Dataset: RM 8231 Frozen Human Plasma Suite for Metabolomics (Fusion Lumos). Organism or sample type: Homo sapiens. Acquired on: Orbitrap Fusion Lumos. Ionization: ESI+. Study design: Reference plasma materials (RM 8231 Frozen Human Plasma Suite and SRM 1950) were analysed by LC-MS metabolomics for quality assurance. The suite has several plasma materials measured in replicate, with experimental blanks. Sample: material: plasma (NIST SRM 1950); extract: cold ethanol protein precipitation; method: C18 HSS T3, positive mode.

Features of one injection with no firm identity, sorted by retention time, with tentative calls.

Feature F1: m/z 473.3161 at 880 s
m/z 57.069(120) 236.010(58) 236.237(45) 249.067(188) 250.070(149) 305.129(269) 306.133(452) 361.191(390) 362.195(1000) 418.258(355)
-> Composition C29H46O3P+; not identified further. This scan alone may not settle the call. Some main peaks are unassigned, so the spectrum may be mixed.

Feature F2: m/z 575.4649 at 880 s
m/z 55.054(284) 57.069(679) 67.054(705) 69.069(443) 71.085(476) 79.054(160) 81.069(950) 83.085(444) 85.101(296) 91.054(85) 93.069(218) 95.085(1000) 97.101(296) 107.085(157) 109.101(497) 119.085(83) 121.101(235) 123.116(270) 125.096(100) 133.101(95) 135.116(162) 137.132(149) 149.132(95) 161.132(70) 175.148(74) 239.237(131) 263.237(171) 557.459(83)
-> Tentative composition C36H63O5+. Class: Glycerolipids. Estimated probability 0.86.
Peaks: 55.054 C4H7+; 57.069 C4H9+; 67.054 C5H7+; 69.069 C5H9+; 71.085 C5H11+; 79.054 C6H7+; 81.069 C6H9+; 83.085 C6H11+; 85.101 C6H13+; 91.054 C7H7+; 93.069 C7H9+; 95.085 C7H11+; 97.101 C7H13+; 107.085 C8H11+; 109.101 C8H13+; 119.085 C9H11+; 121.101 C9H13+; 123.116 C9H15+; 125.096 C8H13O+; 133.101 C10H13+; 135.116 C10H15+; 137.132 C10H17+; 149.132 C11H17+; 161.132 C12H17+

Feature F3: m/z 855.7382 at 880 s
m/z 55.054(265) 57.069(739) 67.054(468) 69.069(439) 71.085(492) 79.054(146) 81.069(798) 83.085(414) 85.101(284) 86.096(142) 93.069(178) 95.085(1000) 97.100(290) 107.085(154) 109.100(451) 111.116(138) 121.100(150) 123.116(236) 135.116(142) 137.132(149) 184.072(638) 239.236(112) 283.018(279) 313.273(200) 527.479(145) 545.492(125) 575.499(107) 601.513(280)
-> Fragments with one fitting formula: 137.132 C10H17+, 135.116 C10H15+, 123.116 C9H15+, 121.100 C9H13+, 111.116 C8H15+, 109.100 C8H13+, 107.085 C8H11+, 97.100 C7H13+, 95.085 C7H11+, 93.069 C7H9+, 86.096 C5H12N+, 85.101 C6H13+, 83.085 C6H11+, 81.069 C6H9+, 79.054 C6H7+, 71.085 C5H11+, 69.069 C5H9+, 67.054 C5H7+, 57.069 C4H9+, 55.054 C4H7+.

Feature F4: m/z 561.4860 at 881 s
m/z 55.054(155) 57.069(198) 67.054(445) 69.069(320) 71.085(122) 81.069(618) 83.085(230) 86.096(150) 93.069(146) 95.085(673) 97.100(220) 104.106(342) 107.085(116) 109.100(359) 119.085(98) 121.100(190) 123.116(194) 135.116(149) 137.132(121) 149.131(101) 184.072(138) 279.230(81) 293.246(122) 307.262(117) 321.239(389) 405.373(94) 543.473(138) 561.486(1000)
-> Precursor loses H2O to 543.473. Fragments with one fitting formula: 149.131 C11H17+, 137.132 C10H17+, 135.116 C10H15+, 123.116 C9H15+, 121.100 C9H13+, 119.085 C9H11+, 109.100 C8H13+, 107.085 C8H11+, 104.106 C5H14NO+, 97.100 C7H13+, 95.085 C7H11+, 93.069 C7H9+, 86.096 C5H12N+, 83.085 C6H11+, 81.069 C6H9+, 71.085 C5H11+, 69.069 C5H9+, 67.054 C5H7+, 57.069 C4H9+, 55.054 C4H7+. Commonly read as 104.106 (choline), though other structures fit.

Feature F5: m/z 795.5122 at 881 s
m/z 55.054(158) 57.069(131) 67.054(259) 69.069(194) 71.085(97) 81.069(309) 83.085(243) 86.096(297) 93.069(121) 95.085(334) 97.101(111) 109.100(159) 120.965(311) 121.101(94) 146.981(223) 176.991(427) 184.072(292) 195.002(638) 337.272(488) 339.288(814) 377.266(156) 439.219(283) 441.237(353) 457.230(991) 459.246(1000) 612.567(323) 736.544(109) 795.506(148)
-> Fragments with one fitting formula: 121.101 C9H13+, 109.100 C8H13+, 95.085 C7H11+, 93.069 C7H9+, 86.096 C5H12N+, 83.085 C6H11+, 81.069 C6H9+, 71.085 C5H11+, 69.069 C5H9+, 67.054 C5H7+, 57.069 C4H9+, 55.054 C4H7+.

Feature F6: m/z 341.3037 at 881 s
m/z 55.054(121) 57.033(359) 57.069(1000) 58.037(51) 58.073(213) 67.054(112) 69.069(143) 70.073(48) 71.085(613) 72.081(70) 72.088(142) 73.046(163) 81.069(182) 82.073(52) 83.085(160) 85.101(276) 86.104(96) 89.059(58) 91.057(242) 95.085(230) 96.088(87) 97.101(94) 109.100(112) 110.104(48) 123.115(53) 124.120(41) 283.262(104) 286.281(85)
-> Probably MG 18:0, C21H42O4, as [M+H-H2O]+. Estimated probability 0.78.
Peaks: 55.054 C4H7+; 57.033 C3H5O+; 57.069 C4H9+; 67.054 C5H7+; 69.069 C5H9+; 71.085 C5H11+; 81.069 C6H9+; 83.085 C6H11+; 85.101 C6H13+; 95.085 C7H11+; 97.101 C7H13+; 109.100 C8H13+; 123.115 C9H15+; 283.262 C18H35O2+ (C3H6O lost)

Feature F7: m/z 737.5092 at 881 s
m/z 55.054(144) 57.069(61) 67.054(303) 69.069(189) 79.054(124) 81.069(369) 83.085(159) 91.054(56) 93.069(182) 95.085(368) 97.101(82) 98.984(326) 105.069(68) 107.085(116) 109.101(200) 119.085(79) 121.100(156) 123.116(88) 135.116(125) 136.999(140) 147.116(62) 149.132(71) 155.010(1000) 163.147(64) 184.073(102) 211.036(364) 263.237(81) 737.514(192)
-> Fragments with one fitting formula: 163.147 C12H19+, 149.132 C11H17+, 147.116 C11H15+, 135.116 C10H15+, 123.116 C9H15+, 121.100 C9H13+, 119.085 C9H11+, 109.101 C8H13+, 107.085 C8H11+, 105.069 C8H9+, 97.101 C7H13+, 95.085 C7H11+, 93.069 C7H9+, 91.054 C7H7+, 83.085 C6H11+, 81.069 C6H9+, 79.054 C6H7+, 69.069 C5H9+, 67.054 C5H7+, 57.069 C4H9+, 55.054 C4H7+.

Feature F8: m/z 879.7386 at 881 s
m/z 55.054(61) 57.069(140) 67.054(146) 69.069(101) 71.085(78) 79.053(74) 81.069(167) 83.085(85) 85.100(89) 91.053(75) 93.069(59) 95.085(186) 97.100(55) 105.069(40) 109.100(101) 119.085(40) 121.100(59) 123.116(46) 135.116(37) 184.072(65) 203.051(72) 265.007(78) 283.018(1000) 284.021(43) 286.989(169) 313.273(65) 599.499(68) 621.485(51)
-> Tentative composition C55H100NaO6+. This scan alone may not settle the call.

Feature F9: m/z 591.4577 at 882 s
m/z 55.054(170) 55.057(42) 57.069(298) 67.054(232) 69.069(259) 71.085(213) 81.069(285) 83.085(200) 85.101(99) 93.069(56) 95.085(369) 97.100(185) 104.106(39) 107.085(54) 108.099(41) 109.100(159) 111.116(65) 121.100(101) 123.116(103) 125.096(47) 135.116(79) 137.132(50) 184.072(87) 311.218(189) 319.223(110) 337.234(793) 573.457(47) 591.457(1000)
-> Fragments with one fitting formula: 137.132 C10H17+, 135.116 C10H15+, 125.096 C8H13O+, 123.116 C9H15+, 121.100 C9H13+, 111.116 C8H15+, 109.100 C8H13+, 107.085 C8H11+, 97.100 C7H13+, 95.085 C7H11+, 93.069 C7H9+, 85.101 C6H13+, 83.085 C6H11+, 81.069 C6H9+, 71.085 C5H11+, 69.069 C5H9+, 67.054 C5H7+, 57.069 C4H9+, 55.054 C4H7+. Tentative formulas, best first: C34H64NaO6+ (score 0.13, explains 100%).

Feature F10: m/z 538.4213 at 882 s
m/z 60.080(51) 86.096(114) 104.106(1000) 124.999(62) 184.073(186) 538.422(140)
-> C28H61NO6P+; most likely C28H60NO6P as [M+H]+. No structure assigned. Class: Glycerophospholipids. Estimated probability 0.88.
Peaks: 60.080 C3H10N+; 86.096 C5H12N+; 104.106 C5H14NO+; 124.999 C2H6O4P+; 184.073 C5H15NO4P+; 538.422 C28H61NO6P+ (precursor)

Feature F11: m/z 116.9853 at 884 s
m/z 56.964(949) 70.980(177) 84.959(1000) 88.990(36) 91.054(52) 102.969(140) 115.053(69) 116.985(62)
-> Likely inorganic or metal-containing ion. Estimated probability 0.80.

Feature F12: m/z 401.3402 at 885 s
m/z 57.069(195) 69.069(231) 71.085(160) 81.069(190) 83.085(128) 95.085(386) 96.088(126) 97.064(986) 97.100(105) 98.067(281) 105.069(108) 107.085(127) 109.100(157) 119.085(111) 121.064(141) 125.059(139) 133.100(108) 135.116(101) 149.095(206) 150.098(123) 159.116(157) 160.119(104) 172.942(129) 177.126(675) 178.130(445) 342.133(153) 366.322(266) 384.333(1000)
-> Composition C27H45O2+; not identified further. Class: Steroids and steroid derivatives. Estimated probability 1.00.
Peaks: 57.069 C4H9+; 69.069 C5H9+; 71.085 C5H11+; 81.069 C6H9+; 83.085 C6H11+; 95.085 C7H11+; 97.064 C6H9O+; 97.100 C7H13+; 105.069 C8H9+; 107.085 C8H11+; 109.100 C8H13+; 119.085 C9H11+; 121.064 C8H9O+; 125.059 C7H9O2+; 133.100 C10H13+; 135.116 C10H15+; 149.095 C10H13O+; 159.116 C12H15+; 177.126 C12H17O+

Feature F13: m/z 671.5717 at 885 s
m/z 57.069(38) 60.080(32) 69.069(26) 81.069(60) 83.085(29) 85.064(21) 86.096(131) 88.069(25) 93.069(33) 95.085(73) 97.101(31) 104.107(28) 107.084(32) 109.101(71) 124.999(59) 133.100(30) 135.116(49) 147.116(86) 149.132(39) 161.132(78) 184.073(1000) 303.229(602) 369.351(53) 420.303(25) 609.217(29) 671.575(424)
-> Fragments with one fitting formula: 161.132 C12H17+, 147.116 C11H15+, 109.101 C8H13+, 95.085 C7H11+, 86.096 C5H12N+, 81.069 C6H9+.

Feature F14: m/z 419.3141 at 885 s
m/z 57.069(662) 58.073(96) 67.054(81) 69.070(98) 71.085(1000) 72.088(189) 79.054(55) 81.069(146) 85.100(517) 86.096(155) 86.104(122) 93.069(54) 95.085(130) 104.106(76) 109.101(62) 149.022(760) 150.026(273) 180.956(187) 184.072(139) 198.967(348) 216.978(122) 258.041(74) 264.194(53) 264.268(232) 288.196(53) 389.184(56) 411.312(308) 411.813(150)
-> Fragments with one fitting formula: 109.101 C8H13+, 104.106 C5H14NO+, 95.085 C7H11+, 93.069 C7H9+, 86.096 C5H12N+, 85.100 C6H13+, 81.069 C6H9+, 79.054 C6H7+, 71.085 C5H11+, 69.070 C5H9+, 67.054 C5H7+, 57.069 C4H9+.

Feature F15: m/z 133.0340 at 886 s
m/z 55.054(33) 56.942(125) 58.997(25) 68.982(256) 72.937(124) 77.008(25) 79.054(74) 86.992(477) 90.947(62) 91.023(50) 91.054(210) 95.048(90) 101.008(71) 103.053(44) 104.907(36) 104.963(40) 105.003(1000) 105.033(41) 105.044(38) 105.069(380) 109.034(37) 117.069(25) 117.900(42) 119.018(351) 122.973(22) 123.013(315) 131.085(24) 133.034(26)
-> Probably not a sample metabolite as such: magnesium adduct ion, MgC3H9O4+. Estimated probability 0.97.

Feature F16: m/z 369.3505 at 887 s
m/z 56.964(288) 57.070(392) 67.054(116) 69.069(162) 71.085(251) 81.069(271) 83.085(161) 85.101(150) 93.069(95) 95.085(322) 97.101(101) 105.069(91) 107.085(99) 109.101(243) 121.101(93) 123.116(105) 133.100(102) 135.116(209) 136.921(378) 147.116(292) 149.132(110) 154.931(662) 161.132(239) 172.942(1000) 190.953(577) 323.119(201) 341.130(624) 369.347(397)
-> Composition C27H45+; not identified further. Some main peaks are unassigned, so the spectrum may be mixed.

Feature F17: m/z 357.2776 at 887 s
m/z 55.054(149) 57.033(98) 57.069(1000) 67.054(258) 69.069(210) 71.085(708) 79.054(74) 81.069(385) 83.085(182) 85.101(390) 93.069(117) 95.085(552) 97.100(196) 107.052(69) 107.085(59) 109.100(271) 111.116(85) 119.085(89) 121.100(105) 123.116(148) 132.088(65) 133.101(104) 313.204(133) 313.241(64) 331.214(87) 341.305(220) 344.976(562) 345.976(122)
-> Tentative composition C24H37O2+. Estimated probability 0.74.
Peaks: 55.054 C4H7+; 57.033 C3H5O+; 57.069 C4H9+; 67.054 C5H7+; 69.069 C5H9+; 71.085 C5H11+; 79.054 C6H7+; 81.069 C6H9+; 83.085 C6H11+; 85.101 C6H13+; 93.069 C7H9+; 95.085 C7H11+; 97.100 C7H13+; 107.085 C8H11+; 109.100 C8H13+; 111.116 C8H15+; 119.085 C9H11+; 121.100 C9H13+; 123.116 C9H15+; 133.101 C10H13+

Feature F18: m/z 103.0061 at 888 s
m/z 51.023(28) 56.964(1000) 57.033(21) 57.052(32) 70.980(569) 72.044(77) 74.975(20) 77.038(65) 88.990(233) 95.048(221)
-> Probably not a sample metabolite as such: calcium adduct ion, CaC2H7O2+. Estimated probability 0.65.

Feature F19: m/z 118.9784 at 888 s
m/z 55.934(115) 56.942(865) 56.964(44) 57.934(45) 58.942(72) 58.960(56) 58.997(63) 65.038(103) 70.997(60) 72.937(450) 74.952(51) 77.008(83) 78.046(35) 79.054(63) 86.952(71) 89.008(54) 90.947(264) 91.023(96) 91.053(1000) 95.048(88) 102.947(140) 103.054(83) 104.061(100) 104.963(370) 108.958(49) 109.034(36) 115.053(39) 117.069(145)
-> Probably not a sample metabolite as such: iron adduct ion, FeC2H7O2+. Estimated probability 0.97.
